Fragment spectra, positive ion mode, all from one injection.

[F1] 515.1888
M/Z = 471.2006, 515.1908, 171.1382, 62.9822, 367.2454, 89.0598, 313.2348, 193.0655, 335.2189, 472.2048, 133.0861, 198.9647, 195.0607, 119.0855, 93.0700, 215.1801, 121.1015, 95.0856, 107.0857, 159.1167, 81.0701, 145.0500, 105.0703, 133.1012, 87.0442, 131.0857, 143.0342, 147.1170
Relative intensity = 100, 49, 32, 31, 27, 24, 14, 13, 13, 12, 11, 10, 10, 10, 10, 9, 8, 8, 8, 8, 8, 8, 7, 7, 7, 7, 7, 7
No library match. No formula scored well. Precursor loses CO2 to 471.2006. Small ions: 171.1382 C10H19O2+, 159.1167 C12H15+, 147.1170 C11H15+, 143.0342 C6H7O4+, 131.0857 C10H11+, 121.1015 C9H13+, 119.0855 C9H11+, 107.0857 C8H11+, 105.0703 C8H9+, 95.0856 C7H11+, 93.0700 C7H9+, 89.0598 C4H9O2+, 87.0442 C4H7O2+, 81.0701 C6H9+. RT = 5.6 min

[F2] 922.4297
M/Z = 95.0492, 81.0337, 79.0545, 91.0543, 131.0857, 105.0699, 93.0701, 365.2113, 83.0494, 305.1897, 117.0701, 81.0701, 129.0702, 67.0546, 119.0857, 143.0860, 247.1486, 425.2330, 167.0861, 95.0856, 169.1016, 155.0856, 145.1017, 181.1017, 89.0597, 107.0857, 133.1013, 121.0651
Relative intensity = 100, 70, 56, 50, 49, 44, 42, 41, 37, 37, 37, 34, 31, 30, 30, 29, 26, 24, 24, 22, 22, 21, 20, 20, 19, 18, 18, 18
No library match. No formula scored well. Small ions: 169.1016 C13H13+, 155.0856 C12H11+, 145.1017 C11H13+, 143.0860 C11H11+, 131.0857 C10H11+, 129.0702 C10H9+, 121.0651 C8H9O+, 119.0857 C9H11+, 117.0701 C9H9+, 107.0857 C8H11+, 105.0699 C8H9+, 95.0856 C7H11+, 95.0492 C6H7O+, 93.0701 C7H9+, 91.0543 C7H7+, 89.0597 C4H9O2+, 83.0494 C5H7O+, 81.0701 C6H9+, 81.0337 C5H5O+, 79.0545 C6H7+, 67.0546 C5H7+. RT = 5.6 min

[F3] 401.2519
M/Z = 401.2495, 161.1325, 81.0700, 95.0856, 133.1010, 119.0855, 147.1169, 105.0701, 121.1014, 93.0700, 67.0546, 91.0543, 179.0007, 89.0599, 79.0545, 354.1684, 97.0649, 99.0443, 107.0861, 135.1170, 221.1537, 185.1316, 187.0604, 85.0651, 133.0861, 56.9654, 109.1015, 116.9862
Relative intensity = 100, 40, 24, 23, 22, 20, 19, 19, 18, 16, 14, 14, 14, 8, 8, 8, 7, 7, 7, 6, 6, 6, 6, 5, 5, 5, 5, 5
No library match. Ranked ion formulas (unconfirmed): C21H37O7+ (score 0.35, explains 91%). Small ions: 161.1325 C12H17+, 147.1169 C11H15+, 135.1170 C10H15+, 121.1014 C9H13+, 119.0855 C9H11+, 109.1015 C8H13+, 107.0861 C8H11+, 105.0701 C8H9+, 99.0443 C5H7O2+, 97.0649 C6H9O+, 95.0856 C7H11+, 93.0700 C7H9+, 91.0543 C7H7+, 89.0599 C4H9O2+, 85.0651 C5H9O+, 81.0700 C6H9+, 79.0545 C6H7+, 67.0546 C5H7+. RT = 5.6 min

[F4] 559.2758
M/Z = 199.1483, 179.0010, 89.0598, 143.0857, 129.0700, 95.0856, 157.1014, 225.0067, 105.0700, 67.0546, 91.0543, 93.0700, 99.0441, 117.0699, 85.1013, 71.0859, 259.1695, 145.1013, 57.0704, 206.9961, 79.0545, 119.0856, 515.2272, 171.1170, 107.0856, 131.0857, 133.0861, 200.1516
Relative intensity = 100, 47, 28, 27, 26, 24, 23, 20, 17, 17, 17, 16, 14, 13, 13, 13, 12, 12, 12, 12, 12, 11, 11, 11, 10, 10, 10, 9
Ion formula probably C27H43O12+. Confidence 0.70. RT = 5.6 min.
Peaks:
m/z 57.0704 C4H9+
m/z 67.0546 C5H7+
m/z 71.0859 C5H11+
m/z 79.0545 C6H7+
m/z 85.1013 C6H13+
m/z 89.0598 C4H9O2+
m/z 91.0543 C7H7+
m/z 93.0700 C7H9+
m/z 95.0856 C7H11+
m/z 99.0441 C5H7O2+
m/z 105.0700 C8H9+
m/z 107.0856 C8H11+
m/z 117.0699 C9H9+
m/z 119.0856 C9H11+
m/z 129.0700 C10H9+
m/z 131.0857 C10H11+
m/z 143.0857 C11H11+
m/z 145.1013 C11H13+
m/z 157.1014 C12H13+
m/z 171.1170 C13H15+
m/z 199.1483 C15H19+
m/z 259.1695 C17H23O2+

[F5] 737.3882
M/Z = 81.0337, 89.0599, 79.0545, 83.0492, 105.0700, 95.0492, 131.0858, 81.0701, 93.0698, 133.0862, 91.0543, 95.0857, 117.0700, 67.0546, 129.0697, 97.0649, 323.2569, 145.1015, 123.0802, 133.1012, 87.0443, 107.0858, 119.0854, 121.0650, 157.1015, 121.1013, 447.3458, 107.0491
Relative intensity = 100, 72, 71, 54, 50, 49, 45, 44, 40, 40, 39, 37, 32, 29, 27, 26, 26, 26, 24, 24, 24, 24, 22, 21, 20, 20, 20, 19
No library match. Ranked ion formulas (unconfirmed): C42H57O11+ (score 0.62, explains 96%). The first would be C42H56O11 as [M+H]+. If C42H57O11+: fragment formulas: 447.3458 C28H47O4+, 157.1015 C12H13+, 145.1015 C11H13+, 131.0858 C10H11+, 129.0697 C10H9+, 123.0802 C8H11O+, 121.1013 C9H13+, 121.0650 C8H9O+, 119.0854 C9H11+, 117.0700 C9H9+, 107.0858 C8H11+, 107.0491 C7H7O+, 105.0700 C8H9+, 97.0649 C6H9O+, 95.0857 C7H11+, 95.0492 C6H7O+, 93.0698 C7H9+, 91.0543 C7H7+, 87.0443 C4H7O2+, 83.0492 C5H7O+, 81.0701 C6H9+, 81.0337 C5H5O+, 79.0545 C6H7+, 67.0546 C5H7+. RT = 5.6 min

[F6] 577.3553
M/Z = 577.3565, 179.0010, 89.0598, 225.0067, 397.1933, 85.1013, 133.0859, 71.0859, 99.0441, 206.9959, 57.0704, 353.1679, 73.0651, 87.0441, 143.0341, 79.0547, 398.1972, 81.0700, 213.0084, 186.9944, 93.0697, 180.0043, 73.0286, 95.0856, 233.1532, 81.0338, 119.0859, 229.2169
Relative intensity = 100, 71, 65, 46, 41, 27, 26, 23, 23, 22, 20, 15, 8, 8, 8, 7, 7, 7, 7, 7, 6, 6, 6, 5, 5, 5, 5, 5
Composition C27H54NaO11+; not identified further. Class: Fatty Acyls. This ion alone may not settle the call. Confidence 0.92. RT = 5.6 min.
Peaks:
m/z 57.0704 C4H9+
m/z 71.0859 C5H11+
m/z 73.0286 C3H5O2+
m/z 73.0651 C4H9O+
m/z 79.0547 C6H7+
m/z 81.0338 C5H5O+
m/z 81.0700 C6H9+
m/z 85.1013 C6H13+
m/z 87.0441 C4H7O2+
m/z 89.0598 C4H9O2+
m/z 93.0697 C7H9+
m/z 95.0856 C7H11+
m/z 99.0441 C5H7O2+
m/z 119.0859 C9H11+
m/z 143.0341 C6H7O4+
m/z 229.2169 C14H29O2+
m/z 233.1532 C15H21O2+
m/z 577.3565 precursor

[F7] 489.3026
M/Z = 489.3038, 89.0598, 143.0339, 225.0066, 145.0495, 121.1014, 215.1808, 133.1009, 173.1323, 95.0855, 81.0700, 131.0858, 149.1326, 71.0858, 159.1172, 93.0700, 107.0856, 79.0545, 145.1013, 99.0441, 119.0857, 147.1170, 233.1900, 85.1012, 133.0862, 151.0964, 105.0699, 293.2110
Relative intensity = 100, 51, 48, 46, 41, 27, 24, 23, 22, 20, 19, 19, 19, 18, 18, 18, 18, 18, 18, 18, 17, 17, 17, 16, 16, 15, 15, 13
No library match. No formula scored well. Small ions: 173.1323 C13H17+, 159.1172 C12H15+, 149.1326 C11H17+, 147.1170 C11H15+, 145.1013 C11H13+, 131.0858 C10H11+, 121.1014 C9H13+, 119.0857 C9H11+, 107.0856 C8H11+, 105.0699 C8H9+, 99.0441 C5H7O2+, 95.0855 C7H11+, 93.0700 C7H9+, 89.0598 C4H9O2+, 85.1012 C6H13+, 81.0700 C6H9+, 79.0545 C6H7+, 71.0858 C5H11+. RT = 5.6 min

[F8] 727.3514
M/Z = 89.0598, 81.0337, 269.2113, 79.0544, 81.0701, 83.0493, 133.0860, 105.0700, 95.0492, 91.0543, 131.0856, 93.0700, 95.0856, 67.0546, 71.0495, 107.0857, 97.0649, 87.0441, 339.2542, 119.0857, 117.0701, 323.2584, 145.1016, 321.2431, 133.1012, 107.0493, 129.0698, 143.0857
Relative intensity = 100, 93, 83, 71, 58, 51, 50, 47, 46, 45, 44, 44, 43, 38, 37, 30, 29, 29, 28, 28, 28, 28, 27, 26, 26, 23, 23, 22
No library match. Ranked ion formulas (unconfirmed): C36H55O15+ (score 0.27, explains 100%); C34H56NaO15+ (score 0.08, explains 100%). Small ions: 145.1016 C11H13+, 143.0857 C11H11+, 131.0856 C10H11+, 129.0698 C10H9+, 119.0857 C9H11+, 117.0701 C9H9+, 107.0857 C8H11+, 107.0493 C7H7O+, 105.0700 C8H9+, 97.0649 C6H9O+, 95.0856 C7H11+, 95.0492 C6H7O+, 93.0700 C7H9+, 91.0543 C7H7+, 89.0598 C4H9O2+, 87.0441 C4H7O2+, 83.0493 C5H7O+, 81.0701 C6H9+, 81.0337 C5H5O+, 79.0544 C6H7+, 71.0495 C4H7O+, 67.0546 C5H7+. RT = 5.7 min

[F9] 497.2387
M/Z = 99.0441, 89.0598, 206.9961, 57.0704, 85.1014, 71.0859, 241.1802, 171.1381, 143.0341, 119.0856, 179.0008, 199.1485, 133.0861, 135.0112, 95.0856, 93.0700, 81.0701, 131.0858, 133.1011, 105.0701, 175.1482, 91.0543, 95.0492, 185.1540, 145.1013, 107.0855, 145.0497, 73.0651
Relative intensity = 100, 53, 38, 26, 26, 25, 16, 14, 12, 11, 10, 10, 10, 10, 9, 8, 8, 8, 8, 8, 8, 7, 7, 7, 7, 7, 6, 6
Ion formula probably C22H41O10S+. This ion alone may not settle the call. Confidence 0.61. RT = 5.7 min.
Peaks:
m/z 57.0704 C4H9+
m/z 71.0859 C5H11+
m/z 73.0651 C4H9O+
m/z 81.0701 C6H9+
m/z 85.1014 C6H13+
m/z 89.0598 C4H9O2+
m/z 91.0543 C7H7+
m/z 93.0700 C7H9+
m/z 95.0492 C6H7O+
m/z 95.0856 C7H11+
m/z 99.0441 C5H7O2+
m/z 105.0701 C8H9+
m/z 107.0855 C8H11+
m/z 119.0856 C9H11+
m/z 131.0858 C10H11+
m/z 135.0112 C4H7O3S+
m/z 143.0341 C6H7O4+
m/z 145.0497 C6H9O4+
m/z 145.1013 C11H13+
m/z 171.1381 C10H19O2+
m/z 175.1482 C13H19+
m/z 179.0008 C5H7O5S+
m/z 185.1540 C11H21O2+
m/z 199.1485 C15H19+
m/z 206.9961 C6H7O6S+
m/z 241.1802 C14H25O3+

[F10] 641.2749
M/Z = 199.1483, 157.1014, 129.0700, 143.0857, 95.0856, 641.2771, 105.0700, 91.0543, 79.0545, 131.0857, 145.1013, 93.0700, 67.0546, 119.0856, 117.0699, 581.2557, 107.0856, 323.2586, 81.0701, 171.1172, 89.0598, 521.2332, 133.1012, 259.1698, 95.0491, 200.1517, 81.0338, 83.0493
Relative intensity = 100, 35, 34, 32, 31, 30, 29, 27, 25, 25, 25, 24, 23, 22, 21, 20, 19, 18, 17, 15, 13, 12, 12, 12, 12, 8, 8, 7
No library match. Ranked ion formulas (unconfirmed): C38H41O9+ (score 0.49, explains 100%); C26H45N2O16+ (score 0.32, explains 100%). Precursor loses C2H4O2 to 581.2557. Small ions: 171.1172 C13H15+, 157.1014 C12H13+, 145.1013 C11H13+, 143.0857 C11H11+, 131.0857 C10H11+, 129.0700 C10H9+, 119.0856 C9H11+, 117.0699 C9H9+, 107.0856 C8H11+, 105.0700 C8H9+, 95.0856 C7H11+, 95.0491 C6H7O+, 93.0700 C7H9+, 91.0543 C7H7+, 89.0598 C4H9O2+, 83.0493 C5H7O+, 81.0701 C6H9+, 81.0338 C5H5O+, 79.0545 C6H7+, 67.0546 C5H7+. RT = 5.7 min

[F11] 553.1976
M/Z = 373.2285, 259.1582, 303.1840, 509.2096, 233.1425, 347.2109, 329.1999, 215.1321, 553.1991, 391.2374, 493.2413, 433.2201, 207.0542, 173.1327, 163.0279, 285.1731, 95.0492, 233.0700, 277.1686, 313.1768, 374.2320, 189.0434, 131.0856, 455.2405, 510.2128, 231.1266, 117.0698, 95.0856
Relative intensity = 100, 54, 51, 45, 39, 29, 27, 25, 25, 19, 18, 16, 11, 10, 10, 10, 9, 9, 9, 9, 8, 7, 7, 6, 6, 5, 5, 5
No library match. No formula scored well. Precursor loses CO2 to 509.2096. Small ions: 173.1327 C13H17+, 131.0856 C10H11+, 95.0492 C6H7O+. RT = 5.7 min

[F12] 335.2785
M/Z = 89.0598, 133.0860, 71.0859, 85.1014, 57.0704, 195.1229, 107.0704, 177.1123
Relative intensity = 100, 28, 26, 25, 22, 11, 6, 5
[M+H]+ of C18H38O5; a weak lead is 2-[2-[2-(2-decoxyethoxy)ethoxy]ethoxy]ethanol, CCCCCCCCCCOCCOCCOCCOCCO or something close to it. Class: Organooxygen compounds. Confidence 0.70. RT = 5.7 min.
Peaks:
m/z 57.0704 C4H9+
m/z 71.0859 C5H11+
m/z 85.1014 C6H13+
m/z 107.0704 C4H11O3+
m/z 195.1229 C8H19O5+
Ranked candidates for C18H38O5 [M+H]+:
0.70 2-[2-[2-(2-decoxyethoxy)ethoxy]ethoxy]ethanol, CCCCCCCCCCOCCOCCOCCOCCO
0.30 something else

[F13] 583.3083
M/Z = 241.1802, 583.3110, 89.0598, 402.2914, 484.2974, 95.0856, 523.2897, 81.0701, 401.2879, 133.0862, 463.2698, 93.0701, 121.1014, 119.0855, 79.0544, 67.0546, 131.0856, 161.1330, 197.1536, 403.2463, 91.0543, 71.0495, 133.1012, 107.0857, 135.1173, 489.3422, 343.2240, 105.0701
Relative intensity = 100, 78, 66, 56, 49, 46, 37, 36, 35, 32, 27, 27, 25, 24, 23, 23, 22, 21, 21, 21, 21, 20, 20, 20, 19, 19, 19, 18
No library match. No formula scored well. Precursor loses C2H4O2 to 523.2897, C6H12O6 to 403.2463. Small ions: 161.1330 C12H17+, 135.1173 C10H15+, 131.0856 C10H11+, 121.1014 C9H13+, 119.0855 C9H11+, 107.0857 C8H11+, 105.0701 C8H9+, 95.0856 C7H11+, 93.0701 C7H9+, 91.0543 C7H7+, 89.0598 C4H9O2+, 81.0701 C6H9+, 79.0544 C6H7+, 71.0495 C4H7O+, 67.0546 C5H7+. RT = 5.7 min

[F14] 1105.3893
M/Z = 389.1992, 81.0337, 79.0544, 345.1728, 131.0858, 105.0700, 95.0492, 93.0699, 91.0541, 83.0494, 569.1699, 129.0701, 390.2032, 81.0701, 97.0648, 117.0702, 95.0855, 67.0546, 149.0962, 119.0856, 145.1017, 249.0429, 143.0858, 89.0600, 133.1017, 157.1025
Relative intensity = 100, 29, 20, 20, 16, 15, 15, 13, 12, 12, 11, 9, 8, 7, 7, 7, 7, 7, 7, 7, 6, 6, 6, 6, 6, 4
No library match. No formula scored well. Small ions: 149.0962 C10H13O+, 145.1017 C11H13+, 143.0858 C11H11+, 131.0858 C10H11+, 129.0701 C10H9+, 119.0856 C9H11+, 117.0702 C9H9+, 105.0700 C8H9+, 97.0648 C6H9O+, 95.0855 C7H11+, 95.0492 C6H7O+, 93.0699 C7H9+, 91.0541 C7H7+, 89.0600 C4H9O2+, 83.0494 C5H7O+, 81.0701 C6H9+, 81.0337 C5H5O+, 79.0544 C6H7+, 67.0546 C5H7+. RT = 5.7 min

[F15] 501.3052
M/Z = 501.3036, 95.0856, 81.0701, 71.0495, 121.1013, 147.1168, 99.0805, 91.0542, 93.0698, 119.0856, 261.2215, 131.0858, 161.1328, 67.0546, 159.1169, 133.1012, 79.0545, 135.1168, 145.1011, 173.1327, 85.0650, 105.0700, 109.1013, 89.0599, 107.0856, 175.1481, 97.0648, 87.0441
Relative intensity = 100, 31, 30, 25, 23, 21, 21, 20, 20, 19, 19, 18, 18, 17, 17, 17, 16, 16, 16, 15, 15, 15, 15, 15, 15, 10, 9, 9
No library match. Ranked ion formulas (unconfirmed): C26H45O9+ (score 0.78, explains 100%). If C26H45O9+: peaks explained: 261.2215 C18H29O+, 175.1481 C13H19+, 173.1327 C13H17+, 161.1328 C12H17+, 159.1169 C12H15+, 147.1168 C11H15+, 145.1011 C11H13+, 135.1168 C10H15+, 131.0858 C10H11+, 121.1013 C9H13+, 119.0856 C9H11+, 109.1013 C8H13+, 107.0856 C8H11+, 105.0700 C8H9+, 99.0805 C6H11O+, 97.0648 C6H9O+, 95.0856 C7H11+, 93.0698 C7H9+, 91.0542 C7H7+, 89.0599 C4H9O2+, 87.0441 C4H7O2+, 85.0650 C5H9O+, 81.0701 C6H9+, 79.0545 C6H7+, 71.0495 C4H7O+, 67.0546 C5H7+. RT = 5.7 min

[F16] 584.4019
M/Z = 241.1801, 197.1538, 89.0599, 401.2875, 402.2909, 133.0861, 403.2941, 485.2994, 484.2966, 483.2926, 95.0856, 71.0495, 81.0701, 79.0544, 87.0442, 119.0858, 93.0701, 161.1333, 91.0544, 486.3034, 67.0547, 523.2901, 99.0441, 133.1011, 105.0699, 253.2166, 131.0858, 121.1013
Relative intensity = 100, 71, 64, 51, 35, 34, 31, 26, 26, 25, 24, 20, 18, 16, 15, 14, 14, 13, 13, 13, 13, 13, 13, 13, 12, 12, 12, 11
Ion formula probably C28H58NO11+. This scan alone may not settle the call. Confidence 0.68. RT = 5.7 min.
Peaks:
m/z 67.0547 C5H7+
m/z 71.0495 C4H7O+
m/z 79.0544 C6H7+
m/z 81.0701 C6H9+
m/z 87.0442 C4H7O2+
m/z 89.0599 C4H9O2+
m/z 91.0544 C7H7+
m/z 93.0701 C7H9+
m/z 95.0856 C7H11+
m/z 99.0441 C5H7O2+
m/z 105.0699 C8H9+
m/z 119.0858 C9H11+
m/z 121.1013 C9H13+
m/z 131.0858 C10H11+
m/z 161.1333 C12H17+
m/z 197.1538 C12H21O2+
m/z 241.1801 C14H25O3+
m/z 253.2166 C16H29O2+

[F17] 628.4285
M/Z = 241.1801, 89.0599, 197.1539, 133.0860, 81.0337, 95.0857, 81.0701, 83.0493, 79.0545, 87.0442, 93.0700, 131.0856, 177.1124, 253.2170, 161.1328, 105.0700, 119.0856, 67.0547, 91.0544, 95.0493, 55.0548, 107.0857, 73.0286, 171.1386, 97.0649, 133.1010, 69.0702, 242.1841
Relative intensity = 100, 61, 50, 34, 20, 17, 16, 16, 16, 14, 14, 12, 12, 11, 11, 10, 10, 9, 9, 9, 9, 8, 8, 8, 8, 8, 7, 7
Ion formula probably C30H62NO12+. Confidence 0.65. RT = 5.7 min.
Peaks:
m/z 55.0548 C4H7+
m/z 67.0547 C5H7+
m/z 69.0702 C5H9+
m/z 73.0286 C3H5O2+
m/z 79.0545 C6H7+
m/z 81.0337 C5H5O+
m/z 81.0701 C6H9+
m/z 83.0493 C5H7O+
m/z 87.0442 C4H7O2+
m/z 89.0599 C4H9O2+
m/z 91.0544 C7H7+
m/z 93.0700 C7H9+
m/z 95.0493 C6H7O+
m/z 95.0857 C7H11+
m/z 97.0649 C6H9O+
m/z 105.0700 C8H9+
m/z 107.0857 C8H11+
m/z 119.0856 C9H11+
m/z 131.0856 C10H11+
m/z 161.1328 C12H17+
m/z 171.1386 C10H19O2+
m/z 197.1539 C12H21O2+
m/z 241.1801 C14H25O3+
m/z 253.2170 C16H29O2+

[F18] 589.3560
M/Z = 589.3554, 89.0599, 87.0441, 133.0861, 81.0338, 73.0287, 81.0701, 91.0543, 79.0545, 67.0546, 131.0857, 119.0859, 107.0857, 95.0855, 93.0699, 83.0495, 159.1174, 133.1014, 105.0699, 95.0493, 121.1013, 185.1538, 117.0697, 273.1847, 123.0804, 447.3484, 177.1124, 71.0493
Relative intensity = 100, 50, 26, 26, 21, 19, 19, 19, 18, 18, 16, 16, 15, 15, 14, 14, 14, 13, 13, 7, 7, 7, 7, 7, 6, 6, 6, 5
Ion formula probably C28H54NaO11+. This ion alone may not settle the call. Confidence 0.63. RT = 5.7 min.
Peaks:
m/z 67.0546 C5H7+
m/z 71.0493 C4H7O+
m/z 73.0287 C3H5O2+
m/z 79.0545 C6H7+
m/z 81.0338 C5H5O+
m/z 81.0701 C6H9+
m/z 83.0495 C5H7O+
m/z 87.0441 C4H7O2+
m/z 89.0599 C4H9O2+
m/z 91.0543 C7H7+
m/z 93.0699 C7H9+
m/z 95.0493 C6H7O+
m/z 95.0855 C7H11+
m/z 105.0699 C8H9+
m/z 107.0857 C8H11+
m/z 117.0697 C9H9+
m/z 119.0859 C9H11+
m/z 121.1013 C9H13+
m/z 123.0804 C8H11O+
m/z 131.0857 C10H11+
m/z 159.1174 C12H15+
m/z 185.1538 C11H21O2+
m/z 273.1847 C18H25O2+
m/z 589.3554 precursor

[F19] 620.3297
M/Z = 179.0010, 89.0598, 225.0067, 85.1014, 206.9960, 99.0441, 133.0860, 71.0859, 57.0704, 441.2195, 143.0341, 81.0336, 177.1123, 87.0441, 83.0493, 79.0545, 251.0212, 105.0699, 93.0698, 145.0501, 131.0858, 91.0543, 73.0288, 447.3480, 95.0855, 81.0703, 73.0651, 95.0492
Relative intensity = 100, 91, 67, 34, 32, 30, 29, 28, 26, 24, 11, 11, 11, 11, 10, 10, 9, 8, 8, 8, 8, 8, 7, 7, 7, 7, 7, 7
Ion formula probably C26H54NO13S+. This scan alone may not settle the call. Confidence 0.89. RT = 5.7 min.
Peaks:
m/z 57.0704 C4H9+
m/z 71.0859 C5H11+
m/z 73.0288 C3H5O2+
m/z 73.0651 C4H9O+
m/z 79.0545 C6H7+
m/z 81.0336 C5H5O+
m/z 81.0703 C6H9+
m/z 83.0493 C5H7O+
m/z 85.1014 C6H13+
m/z 87.0441 C4H7O2+
m/z 89.0598 C4H9O2+
m/z 91.0543 C7H7+
m/z 93.0698 C7H9+
m/z 95.0492 C6H7O+
m/z 95.0855 C7H11+
m/z 99.0441 C5H7O2+
m/z 105.0699 C8H9+
m/z 131.0858 C10H11+
m/z 143.0341 C6H7O4+
m/z 145.0501 C6H9O4+
m/z 179.0010 C5H7O5S+
m/z 206.9960 C6H7O6S+
m/z 225.0067 C6H9O7S+

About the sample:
Mass spectrometer: Q Exactive
Run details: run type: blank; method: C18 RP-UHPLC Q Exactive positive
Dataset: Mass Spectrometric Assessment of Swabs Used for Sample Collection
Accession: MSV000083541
